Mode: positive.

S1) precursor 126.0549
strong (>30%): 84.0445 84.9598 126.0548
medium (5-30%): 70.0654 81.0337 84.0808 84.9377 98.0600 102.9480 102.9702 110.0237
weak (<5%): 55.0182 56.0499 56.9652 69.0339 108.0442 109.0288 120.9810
The ion is C6H8NO2+. This scan alone may not settle the call. RT = 35 s

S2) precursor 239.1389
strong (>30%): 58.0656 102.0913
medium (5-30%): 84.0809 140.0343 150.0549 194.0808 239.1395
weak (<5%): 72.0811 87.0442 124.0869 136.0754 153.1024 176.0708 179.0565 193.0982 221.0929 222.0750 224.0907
Ion C12H19N2O3+, likely [M+H]+ of C12H18N2O3; structure open. This scan alone may not settle the call. RT = 25 s.
Fragment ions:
58.0656 = C3H8N+
84.0809 = C5H10N+
87.0442 = C4H7O2+
102.0913 = C5H12NO+
136.0754 = C8H10NO+
140.0343 = C6H6NO3+
150.0549 = C8H8NO2+
194.0808 = C10H12NO3+
239.1395 = C12H19N2O3+ precursor

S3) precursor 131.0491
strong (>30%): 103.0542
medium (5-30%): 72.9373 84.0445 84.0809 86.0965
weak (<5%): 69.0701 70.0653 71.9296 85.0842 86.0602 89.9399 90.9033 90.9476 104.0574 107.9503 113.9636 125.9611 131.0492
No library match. Formula: undetermined. Neutral losses: CO to 103.0542. Small ions: 103.0542 C8H7+, 84.0809 C5H10N+. Often a marker: 84.0809 (lysine or pipecolate immonium); isomers are possible. RT = 31 s

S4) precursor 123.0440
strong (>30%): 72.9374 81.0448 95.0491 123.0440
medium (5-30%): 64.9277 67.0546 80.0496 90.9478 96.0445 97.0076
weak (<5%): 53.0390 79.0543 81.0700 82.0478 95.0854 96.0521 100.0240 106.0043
Ion C7H7O2+, likely [M+H]+ of C7H6O2; structure open. RT = 37 s

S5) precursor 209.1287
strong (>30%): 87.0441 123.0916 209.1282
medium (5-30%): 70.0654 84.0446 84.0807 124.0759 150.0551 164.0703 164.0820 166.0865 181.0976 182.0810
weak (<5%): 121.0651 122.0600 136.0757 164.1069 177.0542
Ion formula probably C11H17N2O2+. RT = 27 s.
Fragment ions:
70.0654 = C4H8N+
84.0446 = C4H6NO+
84.0807 = C5H10N+
87.0441 = C4H7O2+
121.0651 = C8H9O+
122.0600 = C7H8NO+
123.0916 = C7H11N2+
124.0759 = C7H10NO+
136.0757 = C8H10NO+
150.0551 = C8H8NO2+
164.0703 = C9H10NO2+
164.1069 = C10H14NO+
166.0865 = C9H12NO2+
181.0976 = C9H13N2O2+
209.1282 = C11H17N2O2+ precursor

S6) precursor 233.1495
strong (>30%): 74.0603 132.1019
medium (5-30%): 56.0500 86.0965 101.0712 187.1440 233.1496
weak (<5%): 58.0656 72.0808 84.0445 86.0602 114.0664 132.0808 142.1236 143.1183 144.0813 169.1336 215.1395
Ion C10H21N2O4+, likely [M+H]+ of C10H20N2O4; structure open. Likely class: Carboxylic acids and derivatives. RT = 32 s.
Possible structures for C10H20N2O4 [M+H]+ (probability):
30% Threonylleucine, CC(C)CC(NC(=O)C(N)C(C)O)C(=O)O
10% Thr-Ile, CCC(C)C(NC(=O)C(N)C(C)O)C(=O)O
60% not listed
Fragment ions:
56.0500 = C3H6N+
74.0603 = C3H8NO+
86.0965 = C5H12N+
101.0712 = C4H9N2O+
132.0808 = C9H10N+
132.1019 = C6H14NO2+
187.1440 = C9H19N2O2+
215.1395 = C10H19N2O3+
233.1496 = C10H21N2O4+ precursor

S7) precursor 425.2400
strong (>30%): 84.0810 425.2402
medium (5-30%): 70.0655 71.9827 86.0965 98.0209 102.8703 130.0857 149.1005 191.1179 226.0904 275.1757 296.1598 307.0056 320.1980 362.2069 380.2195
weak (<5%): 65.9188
Ion formula probably C20H33N4O6+. Likely class: Carboxylic acids and derivatives. RT = 32 s.
Fragment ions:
70.0655 = C4H8N+
84.0810 = C5H10N+
86.0965 = C5H12N+
130.0857 = C6H12NO2+
191.1179 = C11H15N2O+
275.1757 = C16H23N2O2+
296.1598 = C14H22N3O4+
362.2069 = C19H28N3O4+
380.2195 = C19H30N3O5+
425.2402 = C20H33N4O6+ precursor

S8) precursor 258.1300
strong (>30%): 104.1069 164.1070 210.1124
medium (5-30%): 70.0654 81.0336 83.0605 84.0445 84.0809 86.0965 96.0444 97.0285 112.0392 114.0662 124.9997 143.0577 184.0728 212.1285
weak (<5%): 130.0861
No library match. Formula: undetermined. Small ions: 104.1069 C5H14NO+, 86.0965 C5H12N+, 84.0809 C5H10N+, 70.0654 C4H8N+. Often a marker: 104.1069 (choline); isomers are possible. RT = 23 s

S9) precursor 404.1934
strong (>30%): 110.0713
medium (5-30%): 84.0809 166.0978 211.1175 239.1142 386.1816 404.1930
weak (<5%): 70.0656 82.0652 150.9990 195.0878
Likely CC(O)C(NC(=O)C(N)Cc1cnc[nH]1)C(=O)NC(Cc1ccccc1)C(=O)O or a close isomer (C19H25N5O5, [M+H]+). Likely class: Polypeptides. RT = 33 s.
Possible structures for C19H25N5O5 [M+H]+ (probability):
73% CC(O)C(NC(=O)C(N)Cc1cnc[nH]1)C(=O)NC(Cc1ccccc1)C(=O)O
27% not listed
Fragment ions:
70.0656 = C4H8N+
82.0652 = C5H8N+
84.0809 = C5H10N+
110.0713 = C5H8N3+
166.0978 = C8H12N3O+
195.0878 = C8H11N4O2+
239.1142 = C10H15N4O3+
386.1816 = C19H24N5O4+
404.1930 = C19H26N5O5+ precursor

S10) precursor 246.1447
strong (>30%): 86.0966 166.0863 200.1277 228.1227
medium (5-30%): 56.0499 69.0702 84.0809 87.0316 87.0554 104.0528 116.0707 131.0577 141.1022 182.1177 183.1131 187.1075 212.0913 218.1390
Ion C10H20N3O4+, likely [M+H]+ of C10H19N3O4; structure open. Likely class: Carboxylic acids and derivatives. RT = 34 s.
Fragment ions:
56.0499 = C3H6N+
69.0702 = C5H9+
84.0809 = C5H10N+
86.0966 = C5H12N+
87.0554 = C3H7N2O+
116.0707 = C5H10NO2+
141.1022 = C7H13N2O+
166.0863 = C9H12NO2+
183.1131 = C9H15N2O2+
187.1075 = C8H15N2O3+

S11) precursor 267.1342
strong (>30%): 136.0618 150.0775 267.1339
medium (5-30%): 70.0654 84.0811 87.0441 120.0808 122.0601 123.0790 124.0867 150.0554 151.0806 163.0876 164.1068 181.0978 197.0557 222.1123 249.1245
Ion formula probably C13H19N2O4+. This scan alone may not settle the call. RT = 29 s

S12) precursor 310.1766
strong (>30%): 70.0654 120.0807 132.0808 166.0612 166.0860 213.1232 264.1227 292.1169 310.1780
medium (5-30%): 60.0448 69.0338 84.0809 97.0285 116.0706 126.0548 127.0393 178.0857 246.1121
[M+H]+ of C15H23N3O4; a weak lead is Pro-Pro-Pro, O=C(O)C1CCCN1C(=O)C1CCCN1C(=O)C1CCCN1 or something close to it. RT = 27 s.
Possible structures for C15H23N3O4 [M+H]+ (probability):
65% Pro-Pro-Pro, O=C(O)C1CCCN1C(=O)C1CCCN1C(=O)C1CCCN1
35% not listed
Fragment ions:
60.0448 = C2H6NO+
69.0338 = C4H5O+
70.0654 = C4H8N+
84.0809 = C5H10N+
97.0285 = C5H5O2+
116.0706 = C5H10NO2+
120.0807 = C8H10N+
126.0548 = C6H8NO2+
127.0393 = C6H7O3+
132.0808 = C9H10N+
166.0612 = C7H8N3O2+
166.0860 = C9H12NO2+
178.0857 = C10H12NO2+
213.1232 = C10H17N2O3+
246.1121 = C14H16NO3+
264.1227 = C14H18NO4+
310.1780 = C15H24N3O4+ precursor

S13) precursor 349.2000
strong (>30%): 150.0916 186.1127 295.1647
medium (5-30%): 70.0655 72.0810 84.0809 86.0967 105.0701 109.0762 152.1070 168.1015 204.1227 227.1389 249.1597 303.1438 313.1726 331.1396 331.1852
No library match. Formula: undetermined. Small ions: 152.1070 C9H14NO+, 150.0916 C9H12NO+, 109.0762 C6H9N2+, 105.0701 C8H9+, 86.0967 C5H12N+, 84.0809 C5H10N+, 72.0810 C4H10N+, 70.0655 C4H8N+. Often a marker: 84.0809 (lysine or pipecolate immonium); isomers are possible. RT = 31 s

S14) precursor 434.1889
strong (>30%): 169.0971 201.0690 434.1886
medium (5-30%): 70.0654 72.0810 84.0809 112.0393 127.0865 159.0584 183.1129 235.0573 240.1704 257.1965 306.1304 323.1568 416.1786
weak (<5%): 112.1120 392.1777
Ion C17H32N5O4S2+, likely [M+H]+ of C17H31N5O4S2; structure open. Likely class: Carboxylic acids and derivatives. RT = 24 s.
Fragment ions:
70.0654 = C4H8N+
72.0810 = C4H10N+
84.0809 = C5H10N+
112.0393 = C5H6NO2+
112.1120 = C7H14N+
127.0865 = C6H11N2O+
159.0584 = C6H11N2OS+
169.0971 = C8H13N2O2+
183.1129 = C9H15N2O2+
240.1704 = C12H22N3O2+
257.1965 = C12H25N4O2+
306.1304 = C12H24N3O2S2+
323.1568 = C12H27N4O2S2+
392.1777 = C15H30N5O3S2+
416.1786 = C17H30N5O3S2+
434.1886 = C17H32N5O4S2+ precursor

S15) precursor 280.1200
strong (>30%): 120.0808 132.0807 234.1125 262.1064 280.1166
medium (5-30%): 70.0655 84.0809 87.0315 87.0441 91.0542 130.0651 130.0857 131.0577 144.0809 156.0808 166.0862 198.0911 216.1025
Reads as metal adduct ion. RT = 30 s

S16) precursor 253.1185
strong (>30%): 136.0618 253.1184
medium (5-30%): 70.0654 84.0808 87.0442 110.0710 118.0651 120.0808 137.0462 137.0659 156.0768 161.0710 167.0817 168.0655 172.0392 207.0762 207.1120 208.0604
Ion C12H17N2O4+, likely [M+H]+ of C12H16N2O4; structure open. RT = 27 s.
Fragment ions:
70.0654 = C4H8N+
84.0808 = C5H10N+
87.0442 = C4H7O2+
118.0651 = C8H8N+
120.0808 = C8H10N+
137.0462 = C7H7NO2+•
161.0710 = C9H9N2O+
167.0817 = C8H11N2O2+
168.0655 = C8H10NO3+
172.0392 = C10H6NO2+
207.0762 = C10H11N2O3+
207.1120 = C11H15N2O2+
208.0604 = C10H10NO4+
253.1184 = C12H17N2O4+ precursor

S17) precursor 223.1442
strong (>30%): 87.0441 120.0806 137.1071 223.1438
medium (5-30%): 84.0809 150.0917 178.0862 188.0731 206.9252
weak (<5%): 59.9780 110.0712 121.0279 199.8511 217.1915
Ion formula probably C12H19N2O2+. RT = 33 s.
Fragment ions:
84.0809 = C5H10N+
87.0441 = C4H7O2+
120.0806 = C8H10N+
121.0279 = C7H5O2+
137.1071 = C8H13N2+
150.0917 = C9H12NO+
178.0862 = C10H12NO2+
223.1438 = C12H19N2O2+ precursor

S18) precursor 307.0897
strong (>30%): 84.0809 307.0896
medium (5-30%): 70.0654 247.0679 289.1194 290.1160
Ion formula probably C12H16N2NaO6+. This scan alone may not settle the call. RT = 35 s.
Fragment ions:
70.0654 = C4H8N+
84.0809 = C5H10N+
247.0679 = C10H12N2NaO4+
307.0896 = C12H16N2NaO6+ precursor

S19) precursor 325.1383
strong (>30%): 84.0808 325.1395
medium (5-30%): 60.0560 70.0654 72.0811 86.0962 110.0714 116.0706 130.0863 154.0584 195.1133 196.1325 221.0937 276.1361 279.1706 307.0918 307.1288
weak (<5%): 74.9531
Ion formula probably C15H21N2O6+. This scan alone may not settle the call. RT = 30 s.
Fragment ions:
70.0654 = C4H8N+
72.0811 = C4H10N+
84.0808 = C5H10N+
86.0962 = C5H12N+
116.0706 = C5H10NO2+
130.0863 = C6H12NO2+
195.1133 = C10H15N2O2+
196.1325 = C11H18NO2+
307.1288 = C15H19N2O5+
325.1395 = C15H21N2O6+ precursor

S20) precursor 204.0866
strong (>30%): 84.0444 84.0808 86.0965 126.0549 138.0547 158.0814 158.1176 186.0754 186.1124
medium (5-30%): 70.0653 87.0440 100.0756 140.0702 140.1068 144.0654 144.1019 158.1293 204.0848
Ion C8H14NO5+, likely [M+H]+ of C8H13NO5; structure open. RT = 24 s.
Possible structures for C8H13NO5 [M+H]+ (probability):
10% N2-Acetyl-aminoadipate, CC(=O)NC(CCCC(=O)O)C(=O)O
3% 2-(propanoylamino)pentanedioic acid, CCC(=O)NC(CCC(=O)O)C(=O)O
87% not listed
Fragment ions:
70.0653 = C4H8N+
84.0444 = C4H6NO+
84.0808 = C5H10N+
86.0965 = C5H12N+
87.0440 = C4H7O2+
100.0756 = C5H10NO+
126.0549 = C6H8NO2+
138.0547 = C7H8NO2+
140.0702 = C7H10NO2+
144.0654 = C6H10NO3+
158.0814 = C7H12NO3+
186.0754 = C8H12NO4+
204.0848 = C8H14NO5+ precursor

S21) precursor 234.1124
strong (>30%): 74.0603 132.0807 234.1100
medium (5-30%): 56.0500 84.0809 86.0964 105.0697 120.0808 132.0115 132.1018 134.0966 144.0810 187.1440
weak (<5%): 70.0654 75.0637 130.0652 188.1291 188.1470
Ion formula probably C13H16NO3+. RT = 31 s.
Fragment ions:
56.0500 = C3H6N+
70.0654 = C4H8N+
74.0603 = C3H8NO+
84.0809 = C5H10N+
86.0964 = C5H12N+
105.0697 = C8H9+
120.0808 = C8H10N+
130.0652 = C9H8N+
132.0807 = C9H10N+
134.0966 = C9H12N+
144.0810 = C10H10N+
234.1100 = C13H16NO3+ precursor

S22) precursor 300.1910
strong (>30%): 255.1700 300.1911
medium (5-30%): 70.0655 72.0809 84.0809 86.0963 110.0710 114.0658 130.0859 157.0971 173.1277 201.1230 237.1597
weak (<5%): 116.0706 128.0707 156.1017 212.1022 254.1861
Ion formula probably C14H26N3O4+. This scan alone may not settle the call. RT = 29 s.
Fragment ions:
70.0655 = C4H8N+
72.0809 = C4H10N+
84.0809 = C5H10N+
86.0963 = C5H12N+
110.0710 = C5H8N3+
114.0658 = C4H8N3O+
116.0706 = C5H10NO2+
128.0707 = C6H10NO2+
130.0859 = C6H12NO2+
156.1017 = C8H14NO2+
157.0971 = C7H13N2O2+
173.1277 = C8H17N2O2+
201.1230 = C9H17N2O3+
212.1022 = C9H14N3O3+
237.1597 = C13H21N2O2+
254.1861 = C13H24N3O2+
255.1700 = C13H23N2O3+
300.1911 = C14H26N3O4+ precursor

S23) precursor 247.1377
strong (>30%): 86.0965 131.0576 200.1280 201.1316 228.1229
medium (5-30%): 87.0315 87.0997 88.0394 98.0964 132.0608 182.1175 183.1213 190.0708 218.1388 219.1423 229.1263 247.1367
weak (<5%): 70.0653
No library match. Formula: undetermined. Neutral losses: H2O to 229.1263, CH2O2 + H2O to 183.1213. RT = 25 s

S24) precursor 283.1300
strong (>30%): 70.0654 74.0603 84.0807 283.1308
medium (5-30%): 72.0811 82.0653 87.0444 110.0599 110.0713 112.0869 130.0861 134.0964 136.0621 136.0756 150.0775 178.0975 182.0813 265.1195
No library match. Formula candidates: C14H15N6O+ (79% of fragment height). Neutral losses: H2O to 265.1195. Small ions: 136.0756 C8H10NO+, 134.0964 C9H12N+, 130.0861 C6H12NO2+, 112.0869 C5H10N3+, 110.0713 C5H8N3+, 110.0599 C6H8NO+, 87.0444 C4H7O2+, 84.0807 C5H10N+, 82.0653 C5H8N+, 74.0603 C3H8NO+, 72.0811 C4H10N+, 70.0654 C4H8N+. Often a marker: 136.0756 (tyrosine immonium), 84.0807 (lysine or pipecolate immonium), 70.0654 (proline immonium); isomers are possible. RT = 27 s

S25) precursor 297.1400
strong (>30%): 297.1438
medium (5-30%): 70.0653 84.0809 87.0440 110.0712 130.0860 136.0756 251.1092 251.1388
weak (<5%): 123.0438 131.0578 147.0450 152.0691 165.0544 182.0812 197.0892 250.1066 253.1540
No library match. Formula: undetermined. Small ions: 87.0440 C4H7O2+, 84.0809 C5H10N+, 70.0653 C4H8N+. Often a marker: 84.0809 (lysine or pipecolate immonium), 70.0653 (proline immonium); isomers are possible. RT = 26 s

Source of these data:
Source: Mus musculus
Acquired on: Q Exactive
Sample: treatment: heat-killed Mycobacterium vaccae immunization (vs vehicle); time: day 48; social defeat: SHC; material: feces; strain: C57BL/6N; setting: chronic disruption of rhythms; method: C18 reverse phase, positive mode, Q Exactive; latitude and longitude as deposited: 40.10 N, 107.25 W
Data set: ONR Primary - Stool
